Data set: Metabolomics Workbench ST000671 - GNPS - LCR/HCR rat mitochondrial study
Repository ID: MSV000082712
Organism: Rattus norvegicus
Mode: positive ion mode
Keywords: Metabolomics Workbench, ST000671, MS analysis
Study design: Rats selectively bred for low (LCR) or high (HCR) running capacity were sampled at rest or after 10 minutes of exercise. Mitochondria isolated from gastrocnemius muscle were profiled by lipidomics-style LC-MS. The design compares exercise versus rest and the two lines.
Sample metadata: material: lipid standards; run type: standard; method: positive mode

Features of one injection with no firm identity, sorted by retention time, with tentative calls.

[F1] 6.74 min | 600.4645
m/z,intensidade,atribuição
600.471,100,precursor
415.256,13,C18H39O10+
133.096,1,
Result: [M+NH4]+ of C30H62O10; a weak lead is Polidocanol, CCCCCCCCCCCCOCCOCCOCCOCCOCCOCCOCCOCCOCCO or something close to it. A better scan would help confirm this.
Chance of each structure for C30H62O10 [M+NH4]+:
- 0.63 Polidocanol, CCCCCCCCCCCCOCCOCCOCCOCCOCCOCCOCCOCCOCCO
- 0.37 something else

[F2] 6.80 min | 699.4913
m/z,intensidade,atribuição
699.495,100,precursor
601.519,17,C37H70NaO4+ (loss of H3PO4)
579.538,13,
447.252,2,C22H40O7P+
429.243,1,
Result: C37H73NaO8P+; most likely C37H73O8P as [M+Na]+. No structure assigned. Likely class: Glycerophospholipids.

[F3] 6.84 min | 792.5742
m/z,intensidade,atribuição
607.566,100,C39H75O4+
792.572,56,precursor
Result: Ion formula probably C42H83NO10P+. Likely class: Glycerophospholipids. A better scan would help confirm this.

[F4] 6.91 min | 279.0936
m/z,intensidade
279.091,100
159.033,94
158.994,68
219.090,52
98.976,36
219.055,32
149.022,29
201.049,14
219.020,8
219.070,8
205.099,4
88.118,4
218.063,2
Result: Reads as metal adduct ion.

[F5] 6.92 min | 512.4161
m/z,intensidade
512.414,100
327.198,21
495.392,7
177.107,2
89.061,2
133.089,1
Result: Mass differences fit NH3 to 495.392. Low-mass fragments fit 89.061 C4H9O2+.

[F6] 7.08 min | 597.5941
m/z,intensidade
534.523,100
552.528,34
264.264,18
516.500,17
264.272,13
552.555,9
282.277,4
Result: Reads as inorganic or metal-containing ion.

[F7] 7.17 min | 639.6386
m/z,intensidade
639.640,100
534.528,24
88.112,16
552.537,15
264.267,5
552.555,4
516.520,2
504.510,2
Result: Low-mass fragments fit 88.112 C5H14N+. Tentative formulas, best first: C40H83N2O3+ (51% of fragment height).

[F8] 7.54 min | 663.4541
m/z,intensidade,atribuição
663.455,100,precursor
607.391,35,C38H56O4P+ (loss of C4H8)
495.264,23,C30H40O4P+
551.319,13,
439.207,11,C26H32O4P+
551.343,6,
383.144,5,
327.079,2,
607.351,1,
495.294,1,
Result: [M+H]+ of C42H63O4P; a weak lead is Tris(2,4-di-tert-butylphenyl)phosphate, CC(C)(C)c1ccc(OP(=O)(Oc2ccc(C(C)(C)C)cc2C(C)(C)C)Oc2ccc(C(C)(C)C)cc2C(C)(C)C)c(C(C)(C)C)c1 or something close to it. Likely class: Organic phosphoric acids and derivatives. A better scan would help confirm this.
Chance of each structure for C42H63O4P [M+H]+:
- 0.37 Tris(2,4-di-tert-butylphenyl)phosphate, CC(C)(C)c1ccc(OP(=O)(Oc2ccc(C(C)(C)C)cc2C(C)(C)C)Oc2ccc(C(C)(C)C)cc2C(C)(C)C)c(C(C)(C)C)c1
- 0.08 CC(C)(C)c1cc(OP(=O)(Oc2ccc(C(C)(C)C)cc2C(C)(C)C)Oc2ccc(C(C)(C)C)cc2C(C)(C)C)cc(C(C)(C)C)c1
- 0.06 tris[3,5-di(butan-2-yl)phenyl] phosphate, CCC(C)c1cc(OP(=O)(Oc2cc(C(C)CC)cc(C(C)CC)c2)Oc2cc(C(C)CC)cc(C(C)CC)c2)cc(C(C)CC)c1
- 0.03 tris(2,5-ditert-butylphenyl) phosphate, CC(C)(C)c1ccc(C(C)(C)C)c(OP(=O)(Oc2cc(C(C)(C)C)ccc2C(C)(C)C)Oc2cc(C(C)(C)C)ccc2C(C)(C)C)c1
- 0.46 something else

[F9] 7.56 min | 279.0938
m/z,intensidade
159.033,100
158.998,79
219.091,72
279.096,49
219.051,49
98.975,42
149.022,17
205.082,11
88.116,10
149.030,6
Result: Reads as metal adduct ion.

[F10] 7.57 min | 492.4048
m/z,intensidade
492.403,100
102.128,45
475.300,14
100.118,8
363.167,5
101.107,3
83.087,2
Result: Low-mass fragments fit 102.128 C6H16N+, 101.107 C5H13N2+.

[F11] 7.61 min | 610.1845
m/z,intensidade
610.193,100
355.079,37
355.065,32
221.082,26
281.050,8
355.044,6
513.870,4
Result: Reads as siloxane background ion. A better scan would help confirm this.

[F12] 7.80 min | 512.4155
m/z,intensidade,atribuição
512.416,100,precursor
327.200,34,C14H31O8+
495.378,6,
221.137,3,
133.084,3,
89.057,1,
Result: Ion formula probably C26H58NO8+. This spectrum alone may not be enough to confirm it.
Chance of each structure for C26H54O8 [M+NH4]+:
- 0.39 Dodecylheptaglycol, CCCCCCCCCCCCOCCOCCOCCOCCOCCOCCOCCO
- 0.61 something else

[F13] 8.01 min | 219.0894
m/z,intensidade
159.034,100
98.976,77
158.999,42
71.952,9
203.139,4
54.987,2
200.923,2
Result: Reads as metal adduct ion.

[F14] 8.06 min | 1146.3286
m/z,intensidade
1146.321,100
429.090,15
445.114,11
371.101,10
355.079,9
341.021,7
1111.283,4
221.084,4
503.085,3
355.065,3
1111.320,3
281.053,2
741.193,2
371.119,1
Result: Reads as siloxane background ion.

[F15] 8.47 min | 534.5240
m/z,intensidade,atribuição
534.525,100,precursor
516.513,22,C35H66NO+ (loss of H2O)
264.267,5,C18H34N+
517.419,5,
294.275,3,
439.127,3,
397.043,2,
88.112,1,C5H14N+
331.213,1,
Result: C35H68NO2+; most likely C35H69NO3 as [M+H-H2O]+. No structure assigned. Likely class: Sphingolipids. A better scan would help confirm this.

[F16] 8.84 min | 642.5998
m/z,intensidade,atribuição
607.565,100,C39H75O4+ (loss of H2O + NH3)
341.306,29,C21H41O3+
642.599,23,precursor
625.585,6,
Result: Ion formula probably C39H80NO5+.

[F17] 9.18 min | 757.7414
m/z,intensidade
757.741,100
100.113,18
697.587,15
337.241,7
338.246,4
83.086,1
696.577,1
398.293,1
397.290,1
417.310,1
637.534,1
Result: Low-mass fragments fit 100.113 C6H14N+, 83.086 C6H11+.

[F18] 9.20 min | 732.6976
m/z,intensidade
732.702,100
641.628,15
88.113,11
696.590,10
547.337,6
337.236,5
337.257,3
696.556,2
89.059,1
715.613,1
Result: Low-mass fragments fit 89.059 C4H9O2+, 88.113 C5H14N+.

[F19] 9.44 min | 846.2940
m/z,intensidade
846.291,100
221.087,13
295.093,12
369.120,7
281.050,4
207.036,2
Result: Reads as siloxane background ion. A better scan would help confirm this.
